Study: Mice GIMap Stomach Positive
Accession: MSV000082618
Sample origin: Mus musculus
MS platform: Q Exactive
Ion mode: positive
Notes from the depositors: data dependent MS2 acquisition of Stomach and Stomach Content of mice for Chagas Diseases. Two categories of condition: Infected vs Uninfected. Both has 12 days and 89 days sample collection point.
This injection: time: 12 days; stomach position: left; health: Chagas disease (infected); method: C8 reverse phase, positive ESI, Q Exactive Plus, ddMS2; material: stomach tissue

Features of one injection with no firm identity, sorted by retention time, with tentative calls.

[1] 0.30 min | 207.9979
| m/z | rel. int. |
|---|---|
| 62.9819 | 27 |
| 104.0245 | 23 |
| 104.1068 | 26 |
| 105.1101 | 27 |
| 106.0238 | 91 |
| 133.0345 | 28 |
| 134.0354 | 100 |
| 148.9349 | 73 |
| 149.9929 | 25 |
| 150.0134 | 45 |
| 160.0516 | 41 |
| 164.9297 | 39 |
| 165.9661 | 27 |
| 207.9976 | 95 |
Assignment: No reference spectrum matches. No confident formula.

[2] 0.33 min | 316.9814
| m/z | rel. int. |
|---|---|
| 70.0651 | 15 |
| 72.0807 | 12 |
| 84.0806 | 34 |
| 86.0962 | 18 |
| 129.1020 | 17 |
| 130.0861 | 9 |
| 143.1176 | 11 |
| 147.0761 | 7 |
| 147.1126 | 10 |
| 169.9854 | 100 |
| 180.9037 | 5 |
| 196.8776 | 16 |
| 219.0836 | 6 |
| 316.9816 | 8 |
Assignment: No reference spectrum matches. No confident formula. Low-mass fragments fit 86.0962 C5H12N+, 84.0806 C5H10N+, 70.0651 C4H8N+. Possible markers: 86.0962 (leucine or isoleucine immonium), 84.0806 (lysine or pipecolate immonium), 70.0651 (proline immonium).

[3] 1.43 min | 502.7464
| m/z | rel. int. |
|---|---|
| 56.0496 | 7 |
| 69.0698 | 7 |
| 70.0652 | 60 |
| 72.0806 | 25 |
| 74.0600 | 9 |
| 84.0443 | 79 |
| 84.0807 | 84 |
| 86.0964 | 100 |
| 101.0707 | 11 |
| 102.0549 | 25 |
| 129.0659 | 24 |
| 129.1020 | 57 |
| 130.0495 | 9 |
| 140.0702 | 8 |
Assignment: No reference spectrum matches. No confident formula. Low-mass fragments fit 86.0964 C5H12N+, 84.0807 C5H10N+, 84.0443 C4H6NO+. Possible markers: 86.0964 (leucine or isoleucine immonium), 84.0807 (lysine or pipecolate immonium), 84.0443 (glutamate or glutamine fragment).

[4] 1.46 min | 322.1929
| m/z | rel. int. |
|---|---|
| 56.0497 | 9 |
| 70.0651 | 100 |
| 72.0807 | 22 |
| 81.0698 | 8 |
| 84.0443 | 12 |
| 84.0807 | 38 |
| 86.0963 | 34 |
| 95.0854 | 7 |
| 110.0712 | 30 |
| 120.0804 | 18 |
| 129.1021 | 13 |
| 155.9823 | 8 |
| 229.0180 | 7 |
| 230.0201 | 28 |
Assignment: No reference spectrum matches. No confident formula. Low-mass fragments fit 86.0963 C5H12N+, 84.0807 C5H10N+, 70.0651 C4H8N+. Possible markers: 86.0963 (leucine or isoleucine immonium), 84.0807 (lysine or pipecolate immonium), 70.0651 (proline immonium).

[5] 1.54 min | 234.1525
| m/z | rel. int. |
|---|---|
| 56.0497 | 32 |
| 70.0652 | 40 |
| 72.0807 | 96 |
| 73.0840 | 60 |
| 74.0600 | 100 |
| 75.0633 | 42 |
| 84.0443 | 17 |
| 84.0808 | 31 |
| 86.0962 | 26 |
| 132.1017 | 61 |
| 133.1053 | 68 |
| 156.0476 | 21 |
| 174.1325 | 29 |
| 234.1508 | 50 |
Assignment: Likely formula C10H20N2O4 ([M+H]+, ion C10H21N2O4+). Class: Carboxylic acids and derivatives. The selected precursor is its M+1 isotope peak.

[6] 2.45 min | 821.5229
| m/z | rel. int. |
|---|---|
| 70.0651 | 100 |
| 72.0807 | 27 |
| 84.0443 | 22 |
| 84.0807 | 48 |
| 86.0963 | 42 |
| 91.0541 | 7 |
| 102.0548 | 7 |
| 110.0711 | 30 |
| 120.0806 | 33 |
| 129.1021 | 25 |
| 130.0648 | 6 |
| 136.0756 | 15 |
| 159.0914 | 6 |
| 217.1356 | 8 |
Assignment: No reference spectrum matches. No confident formula. Low-mass fragments fit 86.0963 C5H12N+, 84.0807 C5H10N+, 70.0651 C4H8N+. Possible markers: 86.0963 (leucine or isoleucine immonium), 84.0807 (lysine or pipecolate immonium), 70.0651 (proline immonium).

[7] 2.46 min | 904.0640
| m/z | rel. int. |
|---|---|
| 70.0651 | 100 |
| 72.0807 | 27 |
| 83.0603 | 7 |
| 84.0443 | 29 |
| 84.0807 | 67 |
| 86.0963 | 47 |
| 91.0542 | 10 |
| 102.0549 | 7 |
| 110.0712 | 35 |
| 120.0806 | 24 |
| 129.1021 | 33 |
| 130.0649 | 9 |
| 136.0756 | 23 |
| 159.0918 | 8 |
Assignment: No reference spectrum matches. No confident formula. Low-mass fragments fit 86.0963 C5H12N+, 84.0807 C5H10N+, 70.0651 C4H8N+. Possible markers: 86.0963 (leucine or isoleucine immonium), 84.0807 (lysine or pipecolate immonium), 70.0651 (proline immonium).

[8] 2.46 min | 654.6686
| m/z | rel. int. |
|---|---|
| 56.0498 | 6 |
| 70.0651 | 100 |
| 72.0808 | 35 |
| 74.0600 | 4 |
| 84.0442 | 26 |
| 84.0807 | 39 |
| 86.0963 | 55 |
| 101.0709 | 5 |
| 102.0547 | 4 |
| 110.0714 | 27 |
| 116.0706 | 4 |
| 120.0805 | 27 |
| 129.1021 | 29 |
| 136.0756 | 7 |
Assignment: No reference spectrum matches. No confident formula. Low-mass fragments fit 86.0963 C5H12N+, 84.0807 C5H10N+, 70.0651 C4H8N+. Possible markers: 86.0963 (leucine or isoleucine immonium), 84.0807 (lysine or pipecolate immonium), 70.0651 (proline immonium).

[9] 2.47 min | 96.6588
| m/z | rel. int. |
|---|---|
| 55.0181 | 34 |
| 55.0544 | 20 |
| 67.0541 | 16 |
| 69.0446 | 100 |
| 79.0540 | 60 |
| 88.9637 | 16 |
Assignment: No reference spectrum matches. No confident formula.

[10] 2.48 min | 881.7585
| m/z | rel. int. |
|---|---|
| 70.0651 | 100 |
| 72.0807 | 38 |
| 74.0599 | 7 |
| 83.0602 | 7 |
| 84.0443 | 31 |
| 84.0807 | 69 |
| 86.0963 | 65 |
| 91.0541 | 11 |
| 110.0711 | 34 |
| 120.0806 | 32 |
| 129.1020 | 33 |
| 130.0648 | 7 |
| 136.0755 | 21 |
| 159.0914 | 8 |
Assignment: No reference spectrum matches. No confident formula. Low-mass fragments fit 86.0963 C5H12N+, 84.0807 C5H10N+, 70.0651 C4H8N+. Possible markers: 86.0963 (leucine or isoleucine immonium), 84.0807 (lysine or pipecolate immonium), 70.0651 (proline immonium).

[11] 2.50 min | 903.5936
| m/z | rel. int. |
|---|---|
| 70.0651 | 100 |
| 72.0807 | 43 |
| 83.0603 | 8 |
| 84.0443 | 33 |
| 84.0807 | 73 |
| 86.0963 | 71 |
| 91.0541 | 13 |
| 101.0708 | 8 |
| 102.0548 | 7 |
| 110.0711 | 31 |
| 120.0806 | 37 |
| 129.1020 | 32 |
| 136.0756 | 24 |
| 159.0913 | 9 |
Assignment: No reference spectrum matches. No confident formula. Low-mass fragments fit 86.0963 C5H12N+, 84.0807 C5H10N+, 70.0651 C4H8N+. Possible markers: 86.0963 (leucine or isoleucine immonium), 84.0807 (lysine or pipecolate immonium), 70.0651 (proline immonium).

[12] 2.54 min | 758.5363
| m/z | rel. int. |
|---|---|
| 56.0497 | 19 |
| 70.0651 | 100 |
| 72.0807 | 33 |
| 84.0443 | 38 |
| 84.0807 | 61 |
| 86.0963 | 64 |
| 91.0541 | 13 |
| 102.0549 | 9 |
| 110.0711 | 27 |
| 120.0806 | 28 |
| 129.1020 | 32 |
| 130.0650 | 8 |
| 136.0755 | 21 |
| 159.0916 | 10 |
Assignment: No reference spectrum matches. Formula candidates: C37H72N7O9+ (100% of fragment height). Low-mass fragments fit 86.0963 C5H12N+, 84.0807 C5H10N+, 70.0651 C4H8N+. Possible markers: 86.0963 (leucine or isoleucine immonium), 84.0807 (lysine or pipecolate immonium), 70.0651 (proline immonium).

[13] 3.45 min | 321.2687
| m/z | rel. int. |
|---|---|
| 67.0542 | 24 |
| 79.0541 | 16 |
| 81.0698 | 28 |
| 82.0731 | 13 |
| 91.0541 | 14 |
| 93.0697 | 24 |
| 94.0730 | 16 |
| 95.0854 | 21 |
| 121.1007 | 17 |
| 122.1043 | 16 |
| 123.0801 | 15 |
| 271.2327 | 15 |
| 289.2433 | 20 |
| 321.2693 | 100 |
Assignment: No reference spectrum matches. No confident formula. Losses from the precursor: CH4O to 289.2433. Low-mass fragments fit 93.0697 C7H9+, 81.0698 C6H9+, 67.0542 C5H7+.

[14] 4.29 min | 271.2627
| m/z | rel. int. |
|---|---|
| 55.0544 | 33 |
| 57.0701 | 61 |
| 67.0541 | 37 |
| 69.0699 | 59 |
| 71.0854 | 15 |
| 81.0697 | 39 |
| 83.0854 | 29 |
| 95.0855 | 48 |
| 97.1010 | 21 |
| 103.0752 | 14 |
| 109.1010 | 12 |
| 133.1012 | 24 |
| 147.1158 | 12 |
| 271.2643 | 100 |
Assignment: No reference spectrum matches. No confident formula. Low-mass fragments fit 69.0699 C5H9+, 67.0541 C5H7+, 57.0701 C4H9+.

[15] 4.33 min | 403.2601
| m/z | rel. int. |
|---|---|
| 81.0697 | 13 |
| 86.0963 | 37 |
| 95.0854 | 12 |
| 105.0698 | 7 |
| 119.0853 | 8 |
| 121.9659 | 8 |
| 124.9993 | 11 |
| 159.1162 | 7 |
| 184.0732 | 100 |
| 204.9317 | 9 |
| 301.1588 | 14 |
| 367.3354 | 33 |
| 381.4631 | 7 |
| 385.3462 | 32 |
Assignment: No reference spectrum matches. No confident formula. Low-mass fragments fit 95.0854 C7H11+, 86.0963 C5H12N+, 81.0697 C6H9+.

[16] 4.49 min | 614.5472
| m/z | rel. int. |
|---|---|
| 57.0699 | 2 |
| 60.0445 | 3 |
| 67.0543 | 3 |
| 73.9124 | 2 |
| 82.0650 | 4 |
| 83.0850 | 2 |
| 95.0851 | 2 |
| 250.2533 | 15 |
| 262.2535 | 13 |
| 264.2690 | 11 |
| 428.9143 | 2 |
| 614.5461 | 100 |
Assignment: A weak lead: Cer 38:2;O2, C38H73NO3, [M+Na]+. Another ion of the same compound would help confirm this.

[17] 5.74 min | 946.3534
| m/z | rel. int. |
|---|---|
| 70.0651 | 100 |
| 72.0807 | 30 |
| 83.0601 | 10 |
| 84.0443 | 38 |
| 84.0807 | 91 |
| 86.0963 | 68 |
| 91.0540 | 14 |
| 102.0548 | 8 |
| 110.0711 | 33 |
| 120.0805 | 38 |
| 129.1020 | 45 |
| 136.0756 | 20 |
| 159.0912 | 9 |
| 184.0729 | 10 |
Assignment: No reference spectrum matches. No confident formula. Low-mass fragments fit 86.0963 C5H12N+, 84.0807 C5H10N+, 70.0651 C4H8N+. Possible markers: 84.0807 (lysine or pipecolate immonium), 70.0651 (proline immonium).

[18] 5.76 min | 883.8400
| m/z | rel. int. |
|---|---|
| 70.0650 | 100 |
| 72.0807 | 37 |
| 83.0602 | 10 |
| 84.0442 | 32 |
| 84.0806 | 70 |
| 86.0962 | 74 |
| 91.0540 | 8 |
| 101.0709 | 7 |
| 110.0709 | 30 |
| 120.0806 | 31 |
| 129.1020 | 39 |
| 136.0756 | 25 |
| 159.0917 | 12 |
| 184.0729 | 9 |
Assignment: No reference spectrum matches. No confident formula. Low-mass fragments fit 86.0962 C5H12N+, 84.0806 C5H10N+, 70.0650 C4H8N+. Possible markers: 84.0806 (lysine or pipecolate immonium), 70.0650 (proline immonium).

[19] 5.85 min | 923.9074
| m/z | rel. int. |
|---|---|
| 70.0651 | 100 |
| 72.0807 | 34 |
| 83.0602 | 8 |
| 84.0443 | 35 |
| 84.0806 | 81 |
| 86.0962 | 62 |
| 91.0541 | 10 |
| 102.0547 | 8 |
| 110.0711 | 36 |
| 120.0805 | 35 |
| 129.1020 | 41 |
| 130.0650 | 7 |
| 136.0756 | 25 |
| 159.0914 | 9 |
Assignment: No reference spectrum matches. No confident formula. Low-mass fragments fit 86.0962 C5H12N+, 84.0806 C5H10N+, 70.0651 C4H8N+. Possible markers: 86.0962 (leucine or isoleucine immonium), 84.0806 (lysine or pipecolate immonium), 70.0651 (proline immonium).

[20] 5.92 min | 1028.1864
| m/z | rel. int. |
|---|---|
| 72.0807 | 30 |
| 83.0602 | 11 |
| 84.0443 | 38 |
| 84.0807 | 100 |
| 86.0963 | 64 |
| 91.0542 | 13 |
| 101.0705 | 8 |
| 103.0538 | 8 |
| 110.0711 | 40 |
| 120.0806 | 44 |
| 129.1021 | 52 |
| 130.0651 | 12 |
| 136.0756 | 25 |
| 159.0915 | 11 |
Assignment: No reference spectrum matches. No confident formula. Low-mass fragments fit 129.1021 C6H13N2O+, 86.0963 C5H12N+, 84.0807 C5H10N+. Possible markers: 84.0807 (lysine or pipecolate immonium).

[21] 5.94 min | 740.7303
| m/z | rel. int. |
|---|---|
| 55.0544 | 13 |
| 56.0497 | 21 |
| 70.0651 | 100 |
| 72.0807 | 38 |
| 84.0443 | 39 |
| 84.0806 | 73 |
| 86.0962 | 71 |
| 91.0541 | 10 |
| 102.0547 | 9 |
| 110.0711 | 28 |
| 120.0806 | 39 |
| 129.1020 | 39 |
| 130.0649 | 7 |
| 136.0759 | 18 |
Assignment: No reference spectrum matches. No confident formula. Low-mass fragments fit 86.0962 C5H12N+, 84.0806 C5H10N+, 70.0651 C4H8N+. Possible markers: 84.0806 (lysine or pipecolate immonium), 70.0651 (proline immonium).

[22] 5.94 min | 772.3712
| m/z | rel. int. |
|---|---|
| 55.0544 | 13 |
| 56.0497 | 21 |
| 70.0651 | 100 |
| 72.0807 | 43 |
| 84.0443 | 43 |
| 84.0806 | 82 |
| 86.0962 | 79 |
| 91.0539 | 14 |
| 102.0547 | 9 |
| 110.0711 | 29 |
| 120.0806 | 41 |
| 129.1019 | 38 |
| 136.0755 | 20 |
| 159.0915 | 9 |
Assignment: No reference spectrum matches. No confident formula. Low-mass fragments fit 86.0962 C5H12N+, 84.0806 C5H10N+, 70.0651 C4H8N+. Possible markers: 84.0806 (lysine or pipecolate immonium), 70.0651 (proline immonium).

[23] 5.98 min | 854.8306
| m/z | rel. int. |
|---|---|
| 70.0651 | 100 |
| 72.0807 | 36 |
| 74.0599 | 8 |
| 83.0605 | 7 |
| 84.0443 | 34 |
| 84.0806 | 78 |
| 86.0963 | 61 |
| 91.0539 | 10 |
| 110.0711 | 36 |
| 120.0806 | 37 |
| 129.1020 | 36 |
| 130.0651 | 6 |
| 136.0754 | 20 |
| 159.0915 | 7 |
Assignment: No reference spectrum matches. No confident formula. Low-mass fragments fit 86.0963 C5H12N+, 84.0806 C5H10N+, 70.0651 C4H8N+. Possible markers: 86.0963 (leucine or isoleucine immonium), 84.0806 (lysine or pipecolate immonium), 70.0651 (proline immonium).

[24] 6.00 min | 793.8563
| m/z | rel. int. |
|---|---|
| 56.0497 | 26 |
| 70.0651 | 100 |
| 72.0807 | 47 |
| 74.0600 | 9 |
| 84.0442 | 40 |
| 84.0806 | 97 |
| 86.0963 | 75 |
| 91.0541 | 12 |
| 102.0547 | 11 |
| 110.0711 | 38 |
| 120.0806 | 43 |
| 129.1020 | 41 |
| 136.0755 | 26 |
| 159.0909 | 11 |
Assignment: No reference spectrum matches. No confident formula. Low-mass fragments fit 86.0963 C5H12N+, 84.0806 C5H10N+, 70.0651 C4H8N+. Possible markers: 86.0963 (leucine or isoleucine immonium), 84.0806 (lysine or pipecolate immonium), 70.0651 (proline immonium).

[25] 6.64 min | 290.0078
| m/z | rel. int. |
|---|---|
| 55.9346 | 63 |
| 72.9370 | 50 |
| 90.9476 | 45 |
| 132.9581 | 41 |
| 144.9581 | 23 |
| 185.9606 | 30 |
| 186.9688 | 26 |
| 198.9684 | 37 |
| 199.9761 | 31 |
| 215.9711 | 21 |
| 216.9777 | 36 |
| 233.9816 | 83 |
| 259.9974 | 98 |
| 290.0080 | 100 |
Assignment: Likely iron adduct ion: FeC9H14O7+.

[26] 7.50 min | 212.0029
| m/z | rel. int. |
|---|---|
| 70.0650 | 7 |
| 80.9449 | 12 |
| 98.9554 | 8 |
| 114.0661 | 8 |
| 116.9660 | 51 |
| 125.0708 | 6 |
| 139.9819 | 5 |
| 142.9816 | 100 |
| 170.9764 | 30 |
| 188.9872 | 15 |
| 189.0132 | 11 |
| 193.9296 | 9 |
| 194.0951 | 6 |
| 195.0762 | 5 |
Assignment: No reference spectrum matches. No confident formula.

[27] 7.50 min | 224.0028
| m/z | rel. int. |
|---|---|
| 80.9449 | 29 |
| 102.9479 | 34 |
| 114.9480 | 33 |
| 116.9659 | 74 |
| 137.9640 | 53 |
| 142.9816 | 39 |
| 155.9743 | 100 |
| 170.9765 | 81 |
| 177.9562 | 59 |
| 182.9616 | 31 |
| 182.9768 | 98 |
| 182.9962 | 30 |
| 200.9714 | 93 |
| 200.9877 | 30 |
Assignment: Likely inorganic or metal-containing ion.
